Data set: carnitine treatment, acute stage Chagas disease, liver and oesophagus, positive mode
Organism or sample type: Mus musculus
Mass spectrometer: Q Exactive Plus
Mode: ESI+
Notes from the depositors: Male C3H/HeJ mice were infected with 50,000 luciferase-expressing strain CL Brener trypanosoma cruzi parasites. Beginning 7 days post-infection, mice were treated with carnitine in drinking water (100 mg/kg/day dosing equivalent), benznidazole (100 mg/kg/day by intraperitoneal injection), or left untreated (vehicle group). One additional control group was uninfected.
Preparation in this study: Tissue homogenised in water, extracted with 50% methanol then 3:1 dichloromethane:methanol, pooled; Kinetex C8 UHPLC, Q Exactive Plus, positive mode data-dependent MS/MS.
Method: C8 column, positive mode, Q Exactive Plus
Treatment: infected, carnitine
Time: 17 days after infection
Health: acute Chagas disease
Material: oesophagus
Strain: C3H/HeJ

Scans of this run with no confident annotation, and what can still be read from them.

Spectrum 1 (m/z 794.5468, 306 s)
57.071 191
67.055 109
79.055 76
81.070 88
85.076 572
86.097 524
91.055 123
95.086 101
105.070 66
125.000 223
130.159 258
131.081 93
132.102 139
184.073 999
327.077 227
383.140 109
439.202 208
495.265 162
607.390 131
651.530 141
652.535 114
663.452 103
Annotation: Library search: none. Formula: undetermined. Small ions: 130.159 C8H20N+, 105.070 C8H9+, 95.086 C7H11+, 91.055 C7H7+, 86.097 C5H12N+, 85.076 C4H9N2+, 81.070 C6H9+, 79.055 C6H7+, 67.055 C5H7+, 57.071 C4H9+.

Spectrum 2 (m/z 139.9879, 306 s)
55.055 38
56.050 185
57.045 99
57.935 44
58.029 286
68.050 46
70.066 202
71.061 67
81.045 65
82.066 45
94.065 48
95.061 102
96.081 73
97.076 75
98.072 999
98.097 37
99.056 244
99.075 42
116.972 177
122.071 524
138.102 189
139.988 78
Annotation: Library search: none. Formula: undetermined.

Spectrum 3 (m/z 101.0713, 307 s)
55.055 41
56.050 145 C3H6N+ (CH3NO lost)
57.034 18
57.045 22
57.071 28
58.029 58 C2H4NO+ (C2H5N lost)
58.053 41
58.066 49 C3H8N+ (HNCO lost)
59.061 999 C2H7N2+ (C2H2O lost)
60.045 152 C2H6NO+ (C2H3N lost)
60.064 22
72.045 33
72.069 44
72.081 40
74.097 26
82.066 50
83.086 31
84.045 23
84.081 15
85.029 132
99.056 96
101.071 56 C4H9N2O+ precursor
Annotation: Ion C4H9N2O+, likely [M+H]+ of C4H8N2O; structure open. (p = 0.81)

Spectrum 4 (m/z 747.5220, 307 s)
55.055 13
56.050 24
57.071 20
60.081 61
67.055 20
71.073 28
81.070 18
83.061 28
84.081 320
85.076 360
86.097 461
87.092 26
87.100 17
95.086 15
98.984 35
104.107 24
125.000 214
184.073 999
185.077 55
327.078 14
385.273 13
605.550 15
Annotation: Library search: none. Formula: undetermined. Small ions: 86.097 C5H12N+, 85.076 C4H9N2+, 84.081 C5H10N+, 60.081 C3H10N+. Commonly read as 84.081 (lysine or pipecolate immonium), though other structures fit.

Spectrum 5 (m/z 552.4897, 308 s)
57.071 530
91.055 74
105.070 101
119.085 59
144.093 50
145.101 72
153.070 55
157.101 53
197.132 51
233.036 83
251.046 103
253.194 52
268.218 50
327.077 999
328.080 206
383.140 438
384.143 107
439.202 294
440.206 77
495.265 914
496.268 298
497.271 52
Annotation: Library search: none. Formula: undetermined. Small ions: 157.101 C12H13+, 145.101 C11H13+, 119.085 C9H11+, 105.070 C8H9+, 91.055 C7H7+, 57.071 C4H9+.

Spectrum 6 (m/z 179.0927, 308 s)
56.014 357 C2H2NO+ (C6H9N3 lost)
58.066 97 C3H8N+ (C5H3N3O lost)
68.050 260 C4H6N+ (C4H5N3O lost)
70.066 123 C4H8N+ (C4H3N3O lost)
88.022 105
91.055 117
95.061 510 C5H7N2+ (C3H4N2O lost)
96.056 118 C4H6N3+ (C4H5NO lost)
97.040 133 C4H5N2O+ (C4H6N2 lost)
97.076 135 C5H9N2+ (C3H2N2O lost)
99.056 136 C4H7N2O+ (C4H4N2 lost)
110.072 243 C5H8N3+ (C3H3NO lost)
116.972 191
119.049 123
120.056 114 C6H6N3+ (C2H5NO lost)
122.071 124 C6H8N3+ (C2H3NO lost)
132.081 130
136.087 245 C7H10N3+ (HNCO lost)
137.082 999 C6H9N4+ (C2H2O lost)
138.102 119
139.988 120
179.093 224 C8H11N4O+ precursor
Annotation: Tentative composition C8H11N4O+. (p = 0.57).
Ranked candidates for C8H10N4O [M+H]+: 5-methyl-3-[(5-methylpyrazol-1-yl)methyl]-1,2,4-oxadiazole, Cc1nc(Cn2nccc2C)no1 (0.08); 5-methyl-3-[(4-methylpyrazol-1-yl)methyl]-1,2,4-oxadiazole, Cc1cnn(Cc2noc(C)n2)c1 (0.06); 5-methyl-3-[(3-methylpyrazol-1-yl)methyl]-1,2,4-oxadiazole, Cc1ccn(Cc2noc(C)n2)n1 (0.06); something else (0.80)

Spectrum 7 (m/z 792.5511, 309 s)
57.071 49 C4H9+
60.081 66 C3H10N+
67.055 78 C5H7+
69.070 36
71.073 34
79.055 62 C6H7+
81.070 66 C6H9+
85.076 167
86.097 333 C5H12N+
91.055 78 C7H7+
93.070 39
95.086 46 C7H11+
98.984 40 H4O4P+
105.070 34
125.000 228 C2H6O4P+
130.159 67 C8H20N+
184.073 999 C5H15NO4P+
185.077 124
186.078 51
650.520 63
651.532 120
652.536 51
Annotation: Tentative composition C45H79NO8P+. Likely class: Glycerophospholipids. (p = 0.85)

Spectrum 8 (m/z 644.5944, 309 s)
55.055 16 C4H7+
56.050 51 C3H6N+
57.071 17 C4H9+
60.045 13 C2H6NO+
67.055 38 C5H7+
69.070 29 C5H9+
71.086 15 C5H11+
81.070 62 C6H9+
82.066 76 C5H8N+
83.086 12
93.070 16 C7H9+
95.086 40 C7H11+
97.101 12
115.964 13
250.254 17 C17H32N+
252.268 32
262.252 88
264.268 331
280.300 63 C19H38N+
282.278 16
628.604 44
644.594 999 C40H79NNaO3+ precursor
Annotation: A weak lead: Cer 40:1;O2, C40H79NO3, [M+Na]+. (p = 0.55)

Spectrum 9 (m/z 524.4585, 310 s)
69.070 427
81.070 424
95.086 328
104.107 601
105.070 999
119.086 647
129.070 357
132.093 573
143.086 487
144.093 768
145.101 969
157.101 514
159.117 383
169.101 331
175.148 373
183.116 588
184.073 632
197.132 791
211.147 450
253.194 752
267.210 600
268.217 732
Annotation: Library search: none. Formula: undetermined. Small ions: 169.101 C13H13+, 159.117 C12H15+, 157.101 C12H13+, 145.101 C11H13+, 143.086 C11H11+, 129.070 C10H9+, 119.086 C9H11+, 105.070 C8H9+, 104.107 C5H14NO+, 95.086 C7H11+, 81.070 C6H9+, 69.070 C5H9+. Commonly read as 104.107 (choline), though other structures fit.

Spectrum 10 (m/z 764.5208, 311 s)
57.071 74 C4H9+
60.081 75 C3H10N+
67.055 92 C5H7+
71.074 36
71.086 46 C5H11+
79.055 72 C6H7+
81.070 70 C6H9+
86.097 320 C5H12N+
91.055 116 C7H7+
93.070 48 C7H9+
95.086 77 C7H11+
98.984 45 H4O4P+
101.071 35
105.070 46 C8H9+
109.101 30
117.070 34
125.000 227 C2H6O4P+
131.085 33
184.073 999 C5H15NO4P+
185.077 84
623.502 229
624.505 98
Annotation: Tentative composition C43H75NO8P+. Likely class: Glycerophospholipids. (p = 0.76)

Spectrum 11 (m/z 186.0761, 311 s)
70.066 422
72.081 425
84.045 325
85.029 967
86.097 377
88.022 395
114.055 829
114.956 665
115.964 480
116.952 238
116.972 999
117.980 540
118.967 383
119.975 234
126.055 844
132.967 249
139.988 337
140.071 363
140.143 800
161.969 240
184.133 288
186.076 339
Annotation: Tentative composition C8H12NO4+. This ion alone may not settle the call.

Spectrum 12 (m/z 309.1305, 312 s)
55.055 42 C4H7+
57.071 12 C4H9+
59.050 76 C3H7O+
67.055 73 C5H7+
69.070 48 C5H9+
71.086 23 C5H11+
79.055 39 C6H7+
81.034 16 C5H5O+
81.070 71 C6H9+
83.086 16 C6H11+
93.070 43 C7H9+
95.050 14 C6H7O+
95.086 25 C7H11+
97.065 13 C6H9O+
99.081 14 C6H11O+
107.085 14 C8H11+
109.102 20 C8H13+
117.069 13 C9H9+ (C5H13NaO6 lost)
126.894 12
225.886 11
277.216 21
309.130 999 C14H22NaO6+ precursor
Annotation: Tentative composition C14H22NaO6+. This scan alone may not settle the call. (p = 0.72)

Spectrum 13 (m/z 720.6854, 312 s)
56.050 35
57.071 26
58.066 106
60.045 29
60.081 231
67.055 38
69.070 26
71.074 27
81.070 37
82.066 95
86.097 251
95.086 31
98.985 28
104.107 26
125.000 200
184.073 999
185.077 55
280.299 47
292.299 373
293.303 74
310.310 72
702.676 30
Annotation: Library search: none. Formula: undetermined. Small ions: 86.097 C5H12N+, 82.066 C5H8N+, 60.081 C3H10N+, 58.066 C3H8N+.

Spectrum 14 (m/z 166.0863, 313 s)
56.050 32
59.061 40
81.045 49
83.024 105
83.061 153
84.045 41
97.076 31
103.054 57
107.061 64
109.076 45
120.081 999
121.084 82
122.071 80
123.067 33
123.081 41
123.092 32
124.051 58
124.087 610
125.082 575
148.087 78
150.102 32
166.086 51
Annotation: Likely Phenylalanine, NC(Cc1ccccc1)C(=O)O (C9H11NO2, [M+H]+).

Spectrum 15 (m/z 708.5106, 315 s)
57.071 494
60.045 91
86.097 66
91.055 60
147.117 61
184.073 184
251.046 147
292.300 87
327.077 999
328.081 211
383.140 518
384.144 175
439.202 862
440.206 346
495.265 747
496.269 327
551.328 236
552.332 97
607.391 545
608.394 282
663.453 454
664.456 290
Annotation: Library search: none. Formula: undetermined. Neutral losses: C2H7N to 663.453. Small ions: 147.117 C11H15+, 91.055 C7H7+, 86.097 C5H12N+, 60.045 C2H6NO+, 57.071 C4H9+.
